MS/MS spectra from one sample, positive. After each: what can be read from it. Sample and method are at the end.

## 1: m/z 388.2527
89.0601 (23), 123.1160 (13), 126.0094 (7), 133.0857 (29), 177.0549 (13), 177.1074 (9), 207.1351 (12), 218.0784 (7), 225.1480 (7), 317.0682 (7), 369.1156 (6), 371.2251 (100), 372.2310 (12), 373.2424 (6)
[M+NH4]+ of C16H34O9, probably Octaethylene glycol, OCCOCCOCCOCCOCCOCCOCCOCCO. A better scan would help confirm this. tR 109 s.
Ranked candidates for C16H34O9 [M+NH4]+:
  Octaethylene glycol, OCCOCCOCCOCCOCCOCCOCCOCCO: 0.85
  other: 0.15
Fragment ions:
  m/z 89.0601 C4H9O2+ from *CCOCCO
  m/z 123.1160 C9H15+
  m/z 133.0857 C6H13O3+ from *CCOCCOCCO
  m/z 177.0549 C10H9O3+
  m/z 225.1480 C13H21O3+
  m/z 371.2251 C16H35O9+ loss of NH3

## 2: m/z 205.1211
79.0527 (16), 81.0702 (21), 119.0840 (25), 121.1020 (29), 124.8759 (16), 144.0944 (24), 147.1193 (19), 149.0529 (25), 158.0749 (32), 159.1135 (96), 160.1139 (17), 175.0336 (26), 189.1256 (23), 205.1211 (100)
The ion is C13H17O2+. A better scan would help confirm this. tR 109 s.

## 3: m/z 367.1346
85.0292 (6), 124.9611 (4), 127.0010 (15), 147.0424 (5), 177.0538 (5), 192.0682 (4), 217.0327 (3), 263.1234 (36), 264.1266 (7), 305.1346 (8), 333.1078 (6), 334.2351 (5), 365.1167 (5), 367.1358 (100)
Ion formula probably C16H24NaO8+. A better scan would help confirm this. tR 110 s.
Fragment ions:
  m/z 85.0292 C4H5O2+
  m/z 177.0538 C10H9O3+
  m/z 263.1234 C13H20NaO4+
  m/z 305.1346 C15H22NaO5+ loss of CH2O3
  m/z 367.1358 C16H24NaO8+ precursor

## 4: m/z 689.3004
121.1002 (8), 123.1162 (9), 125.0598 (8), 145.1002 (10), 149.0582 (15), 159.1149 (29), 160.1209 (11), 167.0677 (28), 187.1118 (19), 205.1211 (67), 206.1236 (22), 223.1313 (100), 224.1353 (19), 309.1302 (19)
Ion formula probably C32H49O16+. tR 111 s.
Fragment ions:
  m/z 121.1002 C9H13+
  m/z 123.1162 C9H15+
  m/z 125.0598 C7H9O2+
  m/z 145.1002 C11H13+
  m/z 149.0582 C9H9O2+
  m/z 159.1149 C12H15+
  m/z 187.1118 C13H15O+
  m/z 205.1211 C13H17O2+
  m/z 223.1313 C13H19O3+
  m/z 309.1302 C16H21O6+

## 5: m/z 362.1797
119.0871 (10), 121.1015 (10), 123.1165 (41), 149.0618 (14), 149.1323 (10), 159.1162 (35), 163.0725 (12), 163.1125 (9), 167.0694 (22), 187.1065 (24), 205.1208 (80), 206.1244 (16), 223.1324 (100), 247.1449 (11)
C16H28NO8+; most likely C16H24O8 as [M+NH4]+. No structure assigned. tR 111 s.
Fragment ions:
  m/z 121.1015 C9H13+
  m/z 123.1165 C9H15+
  m/z 149.1323 C11H17+
  m/z 159.1162 C12H15+
  m/z 163.1125 C11H15O+
  m/z 167.0694 C9H11O3+
  m/z 205.1208 C13H17O2+
  m/z 223.1324 C13H19O3+

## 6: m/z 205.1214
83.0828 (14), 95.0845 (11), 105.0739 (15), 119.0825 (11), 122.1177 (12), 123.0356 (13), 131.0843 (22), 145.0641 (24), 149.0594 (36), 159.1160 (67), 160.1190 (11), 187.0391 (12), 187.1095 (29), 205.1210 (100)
C13H17O2+; most likely C13H16O2 as [M+H]+. No structure assigned. tR 111 s.
Fragment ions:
  m/z 95.0845 C7H11+
  m/z 131.0843 C10H11+ loss of C3H6O2
  m/z 145.0641 C10H9O+ loss of C3H8O
  m/z 149.0594 C9H9O2+ loss of C4H8
  m/z 159.1160 C12H15+ loss of CH2O2
  m/z 187.1095 C13H15O+ loss of H2O
  m/z 205.1210 C13H17O2+ precursor

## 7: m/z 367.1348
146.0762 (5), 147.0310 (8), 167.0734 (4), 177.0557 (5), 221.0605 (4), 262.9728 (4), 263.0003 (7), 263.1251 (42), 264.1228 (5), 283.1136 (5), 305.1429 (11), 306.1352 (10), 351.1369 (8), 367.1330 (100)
Ion formula probably C16H24NaO8+. A better scan would help confirm this. tR 111 s.

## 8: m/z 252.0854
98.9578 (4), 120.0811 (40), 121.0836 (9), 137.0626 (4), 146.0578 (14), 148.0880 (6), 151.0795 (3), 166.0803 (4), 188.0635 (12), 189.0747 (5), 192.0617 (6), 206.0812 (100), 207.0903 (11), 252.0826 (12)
[M+H]+ of C12H13NO5; best candidate, uncertain: n-carboxyacetyl-d-phenylalanine, O=C(O)CC(=O)NC(Cc1ccccc1)C(=O)O. tR 120 s.
Ranked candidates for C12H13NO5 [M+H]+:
  n-carboxyacetyl-d-phenylalanine, O=C(O)CC(=O)NC(Cc1ccccc1)C(=O)O: 0.58
  other: 0.42
Fragment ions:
  m/z 120.0811 C8H10N+
  m/z 206.0812 C11H12NO3+ loss of CH2O2

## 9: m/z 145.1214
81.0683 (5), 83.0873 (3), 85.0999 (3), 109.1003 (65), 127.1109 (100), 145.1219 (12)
C8H17O2+; most likely C8H16O2 as [M+H]+. No structure assigned. A better scan would help confirm this. tR 122 s.
Fragment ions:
  m/z 81.0683 C6H9+ loss of C2H8O2
  m/z 109.1003 C8H13+ loss of 2 H2O
  m/z 127.1109 C8H15O+ loss of H2O
  m/z 145.1219 C8H17O2+ precursor

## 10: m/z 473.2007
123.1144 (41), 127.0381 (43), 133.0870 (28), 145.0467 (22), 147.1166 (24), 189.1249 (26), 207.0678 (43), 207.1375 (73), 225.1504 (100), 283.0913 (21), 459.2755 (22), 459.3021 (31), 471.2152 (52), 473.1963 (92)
Ion formula probably C22H33O11+. A better scan would help confirm this. tR 124 s.

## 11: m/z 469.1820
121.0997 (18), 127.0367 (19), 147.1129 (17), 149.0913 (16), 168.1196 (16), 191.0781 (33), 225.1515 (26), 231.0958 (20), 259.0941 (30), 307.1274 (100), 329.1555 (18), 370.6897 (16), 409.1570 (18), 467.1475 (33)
Mass differences fit C2H4O2 to 409.1570, C6H10O5 to 307.1274. tR 125 s.

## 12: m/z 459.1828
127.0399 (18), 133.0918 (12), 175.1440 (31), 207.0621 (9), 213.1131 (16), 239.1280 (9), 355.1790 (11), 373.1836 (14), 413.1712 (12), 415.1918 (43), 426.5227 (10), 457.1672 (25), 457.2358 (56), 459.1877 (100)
Mass differences fit CO2 to 415.1918, C3H2O3 to 373.1836. tR 125 s.

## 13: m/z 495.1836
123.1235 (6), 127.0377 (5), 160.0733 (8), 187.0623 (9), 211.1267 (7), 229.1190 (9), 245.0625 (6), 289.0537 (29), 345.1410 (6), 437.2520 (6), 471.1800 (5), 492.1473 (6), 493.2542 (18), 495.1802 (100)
Ion formula probably C22H32NaO11+. tR 126 s.
Fragment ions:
  m/z 229.1190 C13H18NaO2+
  m/z 345.1410 C12H25O11+
  m/z 495.1802 C22H32NaO11+ precursor

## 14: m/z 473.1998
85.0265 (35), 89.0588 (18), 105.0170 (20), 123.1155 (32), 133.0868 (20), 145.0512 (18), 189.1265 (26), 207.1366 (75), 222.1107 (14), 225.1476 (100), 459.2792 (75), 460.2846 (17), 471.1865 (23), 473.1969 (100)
Ion formula probably C22H33O11+. tR 127 s.
Fragment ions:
  m/z 85.0265 C4H5O2+
  m/z 89.0588 C4H9O2+
  m/z 105.0170 C3H5O4+
  m/z 123.1155 C9H15+
  m/z 133.0868 C6H13O3+
  m/z 189.1265 C13H17O+
  m/z 207.1366 C13H19O2+
  m/z 225.1476 C13H21O3+
  m/z 473.1969 C22H33O11+ precursor

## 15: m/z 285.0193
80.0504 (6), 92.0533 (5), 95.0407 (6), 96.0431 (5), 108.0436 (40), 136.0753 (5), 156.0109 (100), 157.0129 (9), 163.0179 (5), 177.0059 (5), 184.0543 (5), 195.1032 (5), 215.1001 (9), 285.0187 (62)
[M+H]+ of C10H9ClN4O2S; best candidate, uncertain: Sulfachloropyridazine, Nc1ccc(S(=O)(=O)Nc2ccc(Cl)nn2)cc1. tR 127 s.
Ranked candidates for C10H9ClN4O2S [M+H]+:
  Sulfachloropyridazine, Nc1ccc(S(=O)(=O)Nc2ccc(Cl)nn2)cc1: 0.57
  Sulfaclozine, Nc1ccc(S(=O)(=O)Nc2cncc(Cl)n2)cc1: 0.29
  sulfachlorpyrazine, Nc1ccc(S(=O)(=O)Nc2cnc(Cl)cn2)cc1: 0.03
  other: 0.11
Fragment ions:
  m/z 80.0504 C5H6N+
  m/z 96.0431 C5H6NO+
  m/z 108.0436 C6H6NO+
  m/z 136.0753 C8H10NO+
  m/z 156.0109 C6H6NO2S+
  m/z 184.0543 C7H10N3OS+
  m/z 285.0187 C10H10ClN4O2S+ precursor

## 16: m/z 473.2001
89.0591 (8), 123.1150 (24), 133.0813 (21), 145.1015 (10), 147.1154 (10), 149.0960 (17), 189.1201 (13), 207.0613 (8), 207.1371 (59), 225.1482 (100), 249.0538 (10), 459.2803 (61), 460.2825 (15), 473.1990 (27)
Ion formula probably C22H33O11+. tR 128 s.
Fragment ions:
  m/z 89.0591 C4H9O2+
  m/z 123.1150 C9H15+
  m/z 145.1015 C11H13+
  m/z 147.1154 C11H15+
  m/z 149.0960 C10H13O+
  m/z 207.1371 C13H19O2+
  m/z 225.1482 C13H21O3+
  m/z 249.0538 C16H9O3+
  m/z 473.1990 C22H33O11+ precursor

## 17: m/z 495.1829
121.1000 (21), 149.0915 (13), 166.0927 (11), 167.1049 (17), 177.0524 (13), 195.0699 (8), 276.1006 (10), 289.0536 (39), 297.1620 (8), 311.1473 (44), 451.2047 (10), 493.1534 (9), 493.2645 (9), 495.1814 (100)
Ion formula probably C24H31O11+. A better scan would help confirm this. tR 128 s.
Fragment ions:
  m/z 121.1000 C9H13+
  m/z 167.1049 C10H15O2+
  m/z 177.0524 C10H9O3+
  m/z 289.0536 C11H13O9+
  m/z 297.1620 C23H21+
  m/z 311.1473 C16H23O6+
  m/z 495.1814 C24H31O11+ precursor

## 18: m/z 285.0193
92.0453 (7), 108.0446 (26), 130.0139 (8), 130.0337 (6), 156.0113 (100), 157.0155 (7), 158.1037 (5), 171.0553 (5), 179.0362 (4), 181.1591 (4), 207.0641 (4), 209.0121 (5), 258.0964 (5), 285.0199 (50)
[M+H]+ of C10H9ClN4O2S; best candidate, uncertain: Sulfaclozine, Nc1ccc(S(=O)(=O)Nc2cncc(Cl)n2)cc1. tR 129 s.
Ranked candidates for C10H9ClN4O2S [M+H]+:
  Sulfaclozine, Nc1ccc(S(=O)(=O)Nc2cncc(Cl)n2)cc1: 0.57
  Sulfachloropyridazine, Nc1ccc(S(=O)(=O)Nc2ccc(Cl)nn2)cc1: 0.34
  sulfachlorpyrazine, Nc1ccc(S(=O)(=O)Nc2cnc(Cl)cn2)cc1: 0.04
  other: 0.05
Fragment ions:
  m/z 108.0446 C6H6NO+
  m/z 156.0113 C6H6NO2S+
  m/z 171.0553 C10H7N2O+
  m/z 285.0199 C10H10ClN4O2S+ precursor

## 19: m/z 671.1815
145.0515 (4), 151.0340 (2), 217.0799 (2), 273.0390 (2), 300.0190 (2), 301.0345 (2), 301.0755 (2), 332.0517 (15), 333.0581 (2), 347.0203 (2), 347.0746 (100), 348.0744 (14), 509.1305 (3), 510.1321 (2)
C29H35O18+; most likely C29H34O18 as [M+H]+. No structure assigned. Class: Flavonoids. tR 129 s.
Ranked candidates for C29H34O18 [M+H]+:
  COc1cc(-c2oc3cc(O)c(OC)c(O)c3c(=O)c2OC2OC(COC3OC(CO)C(O)C(O)C3O)C(O)C(O)C2O)ccc1O: 0.08
  Limocitrin 3-O-sophoroside, COc1cc(-c2oc3c(OC)c(O)cc(O)c3c(=O)c2OC2OC(CO)C(O)C(O)C2OC2OC(CO)C(O)C(O)C2O)ccc1O: 0.03
  COc1cc(-c2oc3c(OC)c(O)cc(O)c3c(=O)c2OC2OC(COC3OC(CO)C(O)C(O)C3O)C(O)C(O)C2O)ccc1O (in silico): 0.03
  other: 0.86
Fragment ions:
  m/z 347.0746 C17H15O8+

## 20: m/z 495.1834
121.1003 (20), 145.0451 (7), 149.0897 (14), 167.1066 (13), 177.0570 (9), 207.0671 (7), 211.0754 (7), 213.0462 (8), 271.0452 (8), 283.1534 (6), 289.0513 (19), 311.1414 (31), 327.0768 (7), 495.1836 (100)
Ion formula probably C24H31O11+. A better scan would help confirm this. tR 129 s.
Fragment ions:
  m/z 121.1003 C9H13+
  m/z 167.1066 C10H15O2+
  m/z 211.0754 C14H11O2+
  m/z 271.0452 C11H11O8+
  m/z 283.1534 C15H23O5+
  m/z 311.1414 C23H19O+
  m/z 495.1836 C24H31O11+ precursor

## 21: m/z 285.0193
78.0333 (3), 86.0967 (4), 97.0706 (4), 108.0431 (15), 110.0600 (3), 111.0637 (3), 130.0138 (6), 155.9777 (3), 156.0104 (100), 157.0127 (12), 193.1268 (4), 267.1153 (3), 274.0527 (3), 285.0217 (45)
[M+H]+ of C10H9ClN4O2S; best candidate, uncertain: Sulfachloropyridazine, Nc1ccc(S(=O)(=O)Nc2ccc(Cl)nn2)cc1. A better scan would help confirm this. tR 130 s.
Ranked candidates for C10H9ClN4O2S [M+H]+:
  Sulfachloropyridazine, Nc1ccc(S(=O)(=O)Nc2ccc(Cl)nn2)cc1: 0.53
  Sulfaclozine, Nc1ccc(S(=O)(=O)Nc2cncc(Cl)n2)cc1: 0.32
  other: 0.15
Fragment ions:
  m/z 108.0431 C6H6NO+
  m/z 156.0104 C6H6NO2S+
  m/z 285.0217 C10H10ClN4O2S+ precursor

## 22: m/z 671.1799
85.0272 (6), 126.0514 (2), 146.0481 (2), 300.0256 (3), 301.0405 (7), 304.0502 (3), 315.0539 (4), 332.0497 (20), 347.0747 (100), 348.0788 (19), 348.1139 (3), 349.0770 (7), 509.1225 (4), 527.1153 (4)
C29H35O18+; most likely C29H34O18 as [M+H]+. No structure assigned. tR 130 s.
Ranked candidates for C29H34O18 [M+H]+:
  COc1cc(-c2oc3cc(O)c(OC)c(O)c3c(=O)c2OC2OC(COC3OC(CO)C(O)C(O)C3O)C(O)C(O)C2O)ccc1O: 0.08
  Limocitrin 3-O-sophoroside, COc1cc(-c2oc3c(OC)c(O)cc(O)c3c(=O)c2OC2OC(CO)C(O)C(O)C2OC2OC(CO)C(O)C(O)C2O)ccc1O: 0.03
  COc1cc(-c2oc3c(OC)c(O)cc(O)c3c(=O)c2OC2OC(COC3OC(CO)C(O)C(O)C3O)C(O)C(O)C2O)ccc1O (in silico): 0.03
  other: 0.86
Fragment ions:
  m/z 85.0272 C4H5O2+
  m/z 301.0405 C8H13O12+
  m/z 347.0747 C17H15O8+
  m/z 509.1225 C23H25O13+
  m/z 527.1153 C26H23O12+

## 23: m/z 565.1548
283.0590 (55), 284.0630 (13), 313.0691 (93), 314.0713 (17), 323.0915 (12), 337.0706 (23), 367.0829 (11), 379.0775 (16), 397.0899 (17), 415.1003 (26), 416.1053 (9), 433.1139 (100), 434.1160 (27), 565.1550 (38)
[M+H]+ of C26H28O14; a weak lead is O=c1cc(-c2ccc(O)cc2)oc2c(C3OC(CO)C(O)C(O)C3OC3OC(CO)C(O)C3O)c(O)cc(O)c12 or something close to it. tR 131 s.
Ranked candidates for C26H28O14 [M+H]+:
  Isovitexin 2''-O-arabinoside, O=c1cc(-c2ccc(O)cc2)oc2cc(O)c(C3OC(CO)C(O)C(O)C3OC3OCC(O)C(O)C3O)c(O)c12: 0.10
  O=c1cc(-c2ccc(O)cc2)oc2c(C3OC(CO)C(O)C(O)C3OC3OCC(O)C(O)C3O)c(O)cc(O)c12: 0.06
  O=c1cc(-c2ccc(O)cc2)oc2c(C3OC(CO)C(O)C(O)C3OC3OC(CO)C(O)C3O)c(O)cc(O)c12: 0.04
  other: 0.80
Fragment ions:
  m/z 283.0590 C16H11O5+
  m/z 313.0691 C17H13O6+
  m/z 323.0915 C19H15O5+
  m/z 337.0706 C19H13O6+
  m/z 397.0899 C21H17O8+
  m/z 415.1003 C21H19O9+
  m/z 433.1139 C21H21O10+
  m/z 565.1550 C26H29O14+ precursor

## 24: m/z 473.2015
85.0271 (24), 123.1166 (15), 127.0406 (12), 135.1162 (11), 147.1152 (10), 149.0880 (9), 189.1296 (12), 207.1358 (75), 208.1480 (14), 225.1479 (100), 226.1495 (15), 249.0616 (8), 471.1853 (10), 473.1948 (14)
C22H33O11+; most likely C22H32O11 as [M+H]+. No structure assigned. tR 131 s.
Fragment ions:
  m/z 85.0271 C4H5O2+
  m/z 123.1166 C9H15+
  m/z 135.1162 C10H15+
  m/z 147.1152 C11H15+
  m/z 207.1358 C13H19O2+
  m/z 225.1479 C13H21O3+
  m/z 249.0616 C9H13O8+
  m/z 473.1948 C22H33O11+ precursor

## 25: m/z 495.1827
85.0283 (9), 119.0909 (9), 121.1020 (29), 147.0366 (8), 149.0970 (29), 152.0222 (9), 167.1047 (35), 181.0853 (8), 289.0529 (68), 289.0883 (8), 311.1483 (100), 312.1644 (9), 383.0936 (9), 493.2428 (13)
By mass alone: 121.1020 C9H13+, 85.0283 C4H5O2+. tR 131 s.

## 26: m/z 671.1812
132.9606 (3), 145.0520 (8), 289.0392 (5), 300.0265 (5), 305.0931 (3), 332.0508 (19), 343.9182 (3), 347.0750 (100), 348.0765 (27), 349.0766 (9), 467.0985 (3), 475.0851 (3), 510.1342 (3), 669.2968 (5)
C29H35O18+; most likely C29H34O18 as [M+H]+. No structure assigned. tR 132 s.
Ranked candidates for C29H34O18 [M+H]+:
  COc1cc(-c2oc3cc(O)c(OC)c(O)c3c(=O)c2OC2OC(COC3OC(CO)C(O)C(O)C3O)C(O)C(O)C2O)ccc1O: 0.08
  Limocitrin 3-O-sophoroside, COc1cc(-c2oc3c(OC)c(O)cc(O)c3c(=O)c2OC2OC(CO)C(O)C(O)C2OC2OC(CO)C(O)C(O)C2O)ccc1O: 0.03
  COc1cc(-c2oc3c(OC)c(O)cc(O)c3c(=O)c2OC2OC(COC3OC(CO)C(O)C(O)C3O)C(O)C(O)C2O)ccc1O (in silico): 0.03
  other: 0.86
Fragment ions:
  m/z 289.0392 C7H13O12+
  m/z 347.0750 C17H15O8+

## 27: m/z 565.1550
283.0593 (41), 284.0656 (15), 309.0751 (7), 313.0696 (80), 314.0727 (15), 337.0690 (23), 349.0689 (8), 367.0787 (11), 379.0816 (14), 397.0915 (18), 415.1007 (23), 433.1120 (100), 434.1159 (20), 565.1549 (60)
[M+H]+ of C26H28O14; a weak lead is O=c1cc(-c2ccc(O)cc2)oc2c(C3OC(CO)C(O)C(O)C3OC3OC(CO)C(O)C3O)c(O)cc(O)c12 or something close to it. Class: Flavonoids. tR 133 s.
Ranked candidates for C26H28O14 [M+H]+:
  Isovitexin 2''-O-arabinoside, O=c1cc(-c2ccc(O)cc2)oc2cc(O)c(C3OC(CO)C(O)C(O)C3OC3OCC(O)C(O)C3O)c(O)c12: 0.10
  O=c1cc(-c2ccc(O)cc2)oc2c(C3OC(CO)C(O)C(O)C3OC3OCC(O)C(O)C3O)c(O)cc(O)c12: 0.06
  O=c1cc(-c2ccc(O)cc2)oc2c(C3OC(CO)C(O)C(O)C3OC3OC(CO)C(O)C3O)c(O)cc(O)c12: 0.04
  other: 0.80
Fragment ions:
  m/z 283.0593 C16H11O5+
  m/z 309.0751 C18H13O5+
  m/z 313.0696 C17H13O6+
  m/z 337.0690 C19H13O6+
  m/z 367.0787 C20H15O7+
  m/z 397.0915 C21H17O8+
  m/z 415.1007 C21H19O9+
  m/z 433.1120 C21H21O10+
  m/z 565.1549 C26H29O14+ precursor

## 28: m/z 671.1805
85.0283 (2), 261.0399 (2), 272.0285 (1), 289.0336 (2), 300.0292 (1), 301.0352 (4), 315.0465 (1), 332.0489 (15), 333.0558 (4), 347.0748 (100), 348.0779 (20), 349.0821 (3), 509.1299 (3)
C29H35O18+; most likely C29H34O18 as [M+H]+. No structure assigned. tR 134 s.
Ranked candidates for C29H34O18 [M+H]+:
  COc1cc(-c2oc3cc(O)c(OC)c(O)c3c(=O)c2OC2OC(COC3OC(CO)C(O)C(O)C3O)C(O)C(O)C2O)ccc1O: 0.08
  Limocitrin 3-O-sophoroside, COc1cc(-c2oc3c(OC)c(O)cc(O)c3c(=O)c2OC2OC(CO)C(O)C(O)C2OC2OC(CO)C(O)C(O)C2O)ccc1O: 0.03
  COc1cc(-c2oc3c(OC)c(O)cc(O)c3c(=O)c2OC2OC(COC3OC(CO)C(O)C(O)C3O)C(O)C(O)C2O)ccc1O (in silico): 0.03
  other: 0.86
Fragment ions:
  m/z 347.0748 C17H15O8+

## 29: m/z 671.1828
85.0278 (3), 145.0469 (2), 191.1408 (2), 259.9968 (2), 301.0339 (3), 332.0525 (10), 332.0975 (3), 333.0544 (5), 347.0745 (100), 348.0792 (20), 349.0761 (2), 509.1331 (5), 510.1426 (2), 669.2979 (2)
C29H35O18+; most likely C29H34O18 as [M+H]+. No structure assigned. tR 135 s.
Ranked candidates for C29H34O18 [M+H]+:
  COc1cc(-c2oc3cc(O)c(OC)c(O)c3c(=O)c2OC2OC(COC3OC(CO)C(O)C(O)C3O)C(O)C(O)C2O)ccc1O: 0.08
  Limocitrin 3-O-sophoroside, COc1cc(-c2oc3c(OC)c(O)cc(O)c3c(=O)c2OC2OC(CO)C(O)C(O)C2OC2OC(CO)C(O)C(O)C2O)ccc1O: 0.03
  COc1cc(-c2oc3c(OC)c(O)cc(O)c3c(=O)c2OC2OC(COC3OC(CO)C(O)C(O)C3O)C(O)C(O)C2O)ccc1O (in silico): 0.03
  other: 0.86
Fragment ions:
  m/z 347.0745 C17H15O8+

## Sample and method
Organism or sample type: Citrus sinensis
Instrument: maXis 4G
Sample: extract: ethanol (100%); material: leaf
Dataset: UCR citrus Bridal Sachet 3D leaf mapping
Tags: citrus, orange, HLB, greening, leaf
